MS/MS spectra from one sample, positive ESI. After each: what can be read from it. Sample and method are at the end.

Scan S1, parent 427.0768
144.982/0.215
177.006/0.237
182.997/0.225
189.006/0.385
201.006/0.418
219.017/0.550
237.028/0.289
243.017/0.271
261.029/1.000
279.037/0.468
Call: Ranked ion formulas (unconfirmed): C12H21N4O9P2+ (score 0.12, explains 96%). Eluted at 0.3 min.

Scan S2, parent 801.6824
86.096/0.075 C5H12N+
158.963/0.095
184.074/1.000 C5H15NO4P+
185.081/0.100
200.953/0.109
226.950/0.297
294.935/0.100
326.904/0.077
498.894/0.066
538.539/0.070
Call: Likely formula C46H93N2O6P ([M+H]+, ion C46H94N2O6P+). Eluted at 8.0 min.

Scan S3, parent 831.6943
124.998/0.092 C4HN2O3+
146.986/0.129
184.075/1.000
185.078/0.076
264.276/0.076
282.281/0.221 C18H36NO+
283.282/0.134
649.523/0.068 C36H74O7P+
652.626/0.292 C41H82NO4+
653.634/0.068
Call: Likely the lipid SM 42:1;O3 (C47H95N2O7P, [M+H]+). Eluted at 6.4 min.

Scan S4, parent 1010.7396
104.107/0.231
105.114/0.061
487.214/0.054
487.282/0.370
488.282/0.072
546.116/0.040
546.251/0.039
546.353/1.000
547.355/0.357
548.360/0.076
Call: Low-mass fragments fit 105.114 C3H13N4+, 104.107 C5H14NO+. Eluted at 4.3 min.

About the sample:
Source: Mus musculus
MS platform: impact
Material: feces
Genotype: ApoE knockout
Study: ApoE-Knockout Mice Hypoxia Antibiotics
Accession: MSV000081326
